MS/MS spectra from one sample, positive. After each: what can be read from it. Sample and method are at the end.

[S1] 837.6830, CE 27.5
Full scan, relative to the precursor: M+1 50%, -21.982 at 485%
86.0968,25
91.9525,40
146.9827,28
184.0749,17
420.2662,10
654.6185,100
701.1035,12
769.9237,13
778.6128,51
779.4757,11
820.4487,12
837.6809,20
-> Likely the lipid SM 42:1;O2 (C47H95N2O6P, [M+Na]+). Observed at 1047 s.
Assigned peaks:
86.0968 = C5H12N+
146.9827 = C2H5NaO4P+
778.6128 = C44H86NNaO6P+ (loss of C3H9N)
837.6809 = precursor

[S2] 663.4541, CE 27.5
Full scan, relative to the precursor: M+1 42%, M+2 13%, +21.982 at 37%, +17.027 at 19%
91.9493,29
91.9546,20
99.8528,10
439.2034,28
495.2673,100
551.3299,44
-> [M+H]+ of C42H63O4P; best candidate, uncertain: Tris(2,4-di-tert-butylphenyl)phosphate, CC(C)(C)c1ccc(OP(=O)(Oc2ccc(C(C)(C)C)cc2C(C)(C)C)Oc2ccc(C(C)(C)C)cc2C(C)(C)C)c(C(C)(C)C)c1. Observed at 1058 s.
Assigned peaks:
439.2034 = C26H32O4P+
495.2673 = C30H40O4P+
551.3299 = C34H48O4P+
Candidates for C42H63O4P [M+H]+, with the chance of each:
Tris(2,4-di-tert-butylphenyl)phosphate, CC(C)(C)c1ccc(OP(=O)(Oc2ccc(C(C)(C)C)cc2C(C)(C)C)Oc2ccc(C(C)(C)C)cc2C(C)(C)C)c(C(C)(C)C)c1: 68%
tris(3,5-ditert-butylphenyl) phosphate, CC(C)(C)c1cc(OP(=O)(Oc2cc(C(C)(C)C)cc(C(C)(C)C)c2)Oc2cc(C(C)(C)C)cc(C(C)(C)C)c2)cc(C(C)(C)C)c1: 7%
something else: 25%

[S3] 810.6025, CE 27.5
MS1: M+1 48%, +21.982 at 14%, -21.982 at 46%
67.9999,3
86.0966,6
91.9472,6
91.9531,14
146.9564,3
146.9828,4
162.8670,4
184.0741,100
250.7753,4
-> Ion C46H85NO8P+, likely [M+H]+ of C46H84NO8P; structure open. Class: Glycerophospholipids. A better scan would help confirm this. Observed at 1052 s.
Assigned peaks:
86.0966 = C5H12N+
184.0741 = C5H15NO4P+

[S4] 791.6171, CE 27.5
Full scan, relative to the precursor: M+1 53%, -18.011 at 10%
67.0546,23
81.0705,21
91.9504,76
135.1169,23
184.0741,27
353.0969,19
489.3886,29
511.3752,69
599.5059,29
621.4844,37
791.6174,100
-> Low-mass fragments fit 135.1169 C10H15+, 81.0705 C6H9+, 67.0546 C5H7+. Formula: undetermined. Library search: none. Observed at 1049 s.

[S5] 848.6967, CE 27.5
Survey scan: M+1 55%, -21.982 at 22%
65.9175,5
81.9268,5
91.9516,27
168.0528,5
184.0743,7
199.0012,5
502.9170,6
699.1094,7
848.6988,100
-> The ion is C49H95NNaO8+. Another ion of the same compound would help confirm this. Observed at 1051 s.

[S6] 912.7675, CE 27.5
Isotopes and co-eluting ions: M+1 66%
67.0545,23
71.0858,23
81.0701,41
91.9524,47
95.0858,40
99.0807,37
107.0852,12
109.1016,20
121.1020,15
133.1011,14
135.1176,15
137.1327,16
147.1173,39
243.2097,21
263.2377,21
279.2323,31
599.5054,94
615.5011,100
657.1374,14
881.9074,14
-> Ion formula probably C57H102NO7+. Observed at 1046 s.
Assigned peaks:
67.0545 = C5H7+
71.0858 = C5H11+
81.0701 = C6H9+
95.0858 = C7H11+
99.0807 = C6H11O+
107.0852 = C8H11+
109.1016 = C8H13+
121.1020 = C9H13+
133.1011 = C10H13+
135.1176 = C10H15+
137.1327 = C10H17+
147.1173 = C11H15+
243.2097 = C18H27+
263.2377 = C18H31O+
279.2323 = C18H31O2+
599.5054 = C39H67O4+
615.5011 = C39H67O5+

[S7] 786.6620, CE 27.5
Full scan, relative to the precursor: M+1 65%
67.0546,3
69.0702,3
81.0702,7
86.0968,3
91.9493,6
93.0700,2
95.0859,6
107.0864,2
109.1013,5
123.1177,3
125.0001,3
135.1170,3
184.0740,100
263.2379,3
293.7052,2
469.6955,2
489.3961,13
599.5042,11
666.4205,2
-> Low-mass fragments fit 109.1013 C8H13+, 95.0859 C7H11+, 81.0702 C6H9+. Formula: undetermined. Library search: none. Observed at 1049 s.

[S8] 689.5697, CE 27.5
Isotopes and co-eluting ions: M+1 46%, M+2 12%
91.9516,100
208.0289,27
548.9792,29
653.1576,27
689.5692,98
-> The ion is C41H78NaO6+. Another ion of the same compound would help confirm this. Some main peaks are unassigned, so the spectrum may be mixed. Observed at 1061 s.

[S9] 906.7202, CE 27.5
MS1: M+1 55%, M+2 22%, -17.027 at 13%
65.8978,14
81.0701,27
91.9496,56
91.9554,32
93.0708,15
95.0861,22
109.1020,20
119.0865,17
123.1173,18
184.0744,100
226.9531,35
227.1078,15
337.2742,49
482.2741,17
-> Likely the lipid PC O-46:6 (C54H98NO7P, [M+H]+). The selected precursor is its M+2 isotope peak. Observed at 1063 s.

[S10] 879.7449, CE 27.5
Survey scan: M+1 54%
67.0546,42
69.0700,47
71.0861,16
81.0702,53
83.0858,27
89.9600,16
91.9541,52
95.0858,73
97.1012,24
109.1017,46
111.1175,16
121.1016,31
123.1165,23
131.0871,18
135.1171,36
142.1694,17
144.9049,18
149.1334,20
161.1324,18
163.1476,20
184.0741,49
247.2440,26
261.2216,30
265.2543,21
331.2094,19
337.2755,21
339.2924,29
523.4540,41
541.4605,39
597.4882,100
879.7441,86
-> Low-mass fragments fit 149.1334 C11H17+, 135.1171 C10H15+, 131.0871 C10H11+, 121.1016 C9H13+, 111.1175 C8H15+, 109.1017 C8H13+, 97.1012 C7H13+, 95.0858 C7H11+, 83.0858 C6H11+, 81.0702 C6H9+, 71.0861 C5H11+, 69.0700 C5H9+, 67.0546 C5H7+. Formula: undetermined. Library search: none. Observed at 1054 s.

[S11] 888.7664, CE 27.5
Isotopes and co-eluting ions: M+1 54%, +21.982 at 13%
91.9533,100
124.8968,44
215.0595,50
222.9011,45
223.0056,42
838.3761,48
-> Ion formula probably C55H102NO7+. Another ion of the same compound would help confirm this. Some main peaks are unassigned, so the spectrum may be mixed. Observed at 1058 s.

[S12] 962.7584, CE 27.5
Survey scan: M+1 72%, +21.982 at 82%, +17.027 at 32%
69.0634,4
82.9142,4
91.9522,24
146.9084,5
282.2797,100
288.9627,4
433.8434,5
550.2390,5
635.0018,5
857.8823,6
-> Ion formula probably C57H105NO8P+. A better scan would help confirm this. Observed at 1056 s.
Assigned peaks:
282.2797 = C18H36NO+
Candidates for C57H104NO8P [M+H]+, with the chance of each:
CCC=CCC=CCC=CCC=CCCCCC(=O)OC(COC=CCCCCCCCCCCCCCCCC)COP(=O)(O)OCCNC(=O)CCCCCCCCCCCCCCC: 8%
CCC=CCC=CCC=CCC=CCCCCCCC(=O)OC(COC=CCCCCCCCCCCCCCC)COP(=O)(O)OCCNC(=O)CCCCCCCCCCCCCCC: 3%
CCC=CCC=CCC=CCCCCCCCC(=O)OC(COC=CCCCCCCCCCCC=CCCCC)COP(=O)(O)OCCNC(=O)CCCCCCCCCCCCCCC: 3%
CCCCCC=CCC=CCC=CCC=CCCCCCC(=O)OC(COC=CCCCCCCCCCCCC)COP(=O)(O)OCCNC(=O)CCCCCCCCCCCCCCC: 3%
CCCCCC=CCC=CCC=CCC=CCC=CCCCCCCCCCCCCCCCCC(=O)OCC(O)COP(=O)(O)OCCNC(=O)CCCCCCCCCCCCCCC: 3%
something else: 80%

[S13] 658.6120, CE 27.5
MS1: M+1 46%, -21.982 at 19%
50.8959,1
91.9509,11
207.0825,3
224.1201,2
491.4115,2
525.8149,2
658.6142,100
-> Ion formula probably C41H81NNaO3+. Another ion of the same compound would help confirm this. Observed at 1051 s.

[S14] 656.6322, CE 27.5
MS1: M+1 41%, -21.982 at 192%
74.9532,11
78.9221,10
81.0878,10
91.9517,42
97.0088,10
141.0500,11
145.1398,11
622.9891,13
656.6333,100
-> The ion is C42H83NNaO2+. Another ion of the same compound would help confirm this. Some main peaks are unassigned, so the spectrum may be mixed. Observed at 1058 s.

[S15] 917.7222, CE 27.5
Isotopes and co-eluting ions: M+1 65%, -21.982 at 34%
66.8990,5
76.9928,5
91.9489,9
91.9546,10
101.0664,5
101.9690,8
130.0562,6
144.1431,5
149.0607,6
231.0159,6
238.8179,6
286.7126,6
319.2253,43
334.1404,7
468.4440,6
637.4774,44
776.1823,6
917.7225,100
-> Ion formula probably C57H98NaO7+. Observed at 1056 s.
Assigned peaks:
149.0607 = C9H9O2+
637.4774 = C39H66NaO5+
917.7225 = precursor

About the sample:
Organism or sample type: Mus musculus
Instrument: Thermo Q Exactive Orbitrap
Study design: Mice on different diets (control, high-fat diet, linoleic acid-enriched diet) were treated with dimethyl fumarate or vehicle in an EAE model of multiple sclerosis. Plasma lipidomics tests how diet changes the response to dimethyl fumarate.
Material: blood plasma
Treatment: vehicle
Medium: high-fat diet
Sample metadata: diet: HFD; sample source: Plasma
Project: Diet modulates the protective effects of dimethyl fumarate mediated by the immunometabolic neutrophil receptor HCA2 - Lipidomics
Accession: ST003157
